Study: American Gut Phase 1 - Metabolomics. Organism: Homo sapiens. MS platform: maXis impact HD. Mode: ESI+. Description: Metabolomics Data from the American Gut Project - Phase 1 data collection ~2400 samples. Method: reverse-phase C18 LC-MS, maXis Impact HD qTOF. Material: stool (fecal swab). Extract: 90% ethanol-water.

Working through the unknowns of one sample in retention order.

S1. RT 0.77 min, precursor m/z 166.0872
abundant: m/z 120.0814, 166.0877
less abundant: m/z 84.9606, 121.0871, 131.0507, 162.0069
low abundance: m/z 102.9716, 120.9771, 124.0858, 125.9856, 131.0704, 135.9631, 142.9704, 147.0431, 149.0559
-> Ranked ion formulas (unconfirmed): C9H12NO2+ (score 0.14, explains 20%). Losses from the precursor: H2O + NH3 to 131.0507, CH2O2 to 120.0814. Low-mass fragments fit 120.0814 C8H10N+. Possible markers: 120.0814 (phenylalanine immonium).

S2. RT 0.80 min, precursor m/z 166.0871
abundant: m/z 120.0811 [C8H10N+], 166.0855 [C9H12NO2+ (precursor)]
less abundant: m/z 125.9850
low abundance: m/z 84.9584, 119.0780, 131.0611, 136.9517, 149.0572
-> Ion formula C9H12NO2+; adduct and structure open. This scan alone may not settle the call. Confidence 0.92.
Possible structures (probability): Cinnamic acid, O=C(O)C=Cc1ccccc1 as [M+NH4]+ (24%); Phenylalanine, NC(Cc1ccccc1)C(=O)O as [M+H]+ (3%); something else (73%)

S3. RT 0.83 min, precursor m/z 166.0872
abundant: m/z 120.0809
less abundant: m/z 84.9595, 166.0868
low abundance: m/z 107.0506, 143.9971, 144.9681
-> Losses from the precursor: CH2O2 to 120.0809. Low-mass fragments fit 120.0809 C8H10N+. Possible markers: 120.0809 (phenylalanine immonium).

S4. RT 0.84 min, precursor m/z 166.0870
abundant: m/z 120.0816 [C8H10N+ phenylalanine immonium]
less abundant: m/z 84.9619, 166.0831
low abundance: m/z 98.0973, 103.0539 [C8H7+], 121.0841, 125.9866, 142.9678, 143.9978, 149.0585 [C9H9O2+], 162.0059
-> [M+H]+ of C9H11NO2, probably Phenylalanine, NC(Cc1ccccc1)C(=O)O. This scan alone may not settle the call. Confidence 0.82.
Possible structures for C9H11NO2 [M+H]+ (probability): Phenylalanine, NC(Cc1ccccc1)C(=O)O (82%); something else (18%)

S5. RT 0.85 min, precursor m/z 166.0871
abundant: m/z 120.0807 [C8H10N+], 166.0884
less abundant: m/z 84.9606, 149.0605
low abundance: m/z 121.0845, 131.0338, 142.9751, 146.9365
-> Likely formula C9H11NO2 ([M+H]+, ion C9H12NO2+). This scan alone may not settle the call. Confidence 0.75.
Possible structures for C9H11NO2 [M+H]+ (probability): Phenylalanine, NC(Cc1ccccc1)C(=O)O (27%); something else (73%)

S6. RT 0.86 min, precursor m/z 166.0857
abundant: m/z 120.0796 [C8H10N+ phenylalanine immonium], 166.0855 [C9H12NO2+ (precursor)]
less abundant: m/z 103.0584, 120.0580, 143.9967
low abundance: m/z 84.9625, 125.9699, 125.9880, 128.9366, 156.9723, 162.0094
-> C9H11NO2, seen as [M+H]+; assigned to Phenylalanine, NC(Cc1ccccc1)C(=O)O. Likely class: Carboxylic acids and derivatives. This scan alone may not settle the call. Confidence 0.91.
Possible structures for C9H11NO2 [M+H]+ (probability): Phenylalanine, NC(Cc1ccccc1)C(=O)O (91%); something else (9%)

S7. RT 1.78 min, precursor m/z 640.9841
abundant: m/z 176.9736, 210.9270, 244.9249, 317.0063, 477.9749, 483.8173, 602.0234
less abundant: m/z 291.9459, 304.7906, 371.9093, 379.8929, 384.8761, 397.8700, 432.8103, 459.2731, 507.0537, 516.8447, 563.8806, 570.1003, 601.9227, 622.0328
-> Reads as inorganic or metal-containing ion. Confidence 0.65.

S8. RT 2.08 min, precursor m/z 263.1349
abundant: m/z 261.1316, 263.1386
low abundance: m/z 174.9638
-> Tentative composition C12H20N2NaO3+. This ion alone may not settle the call.
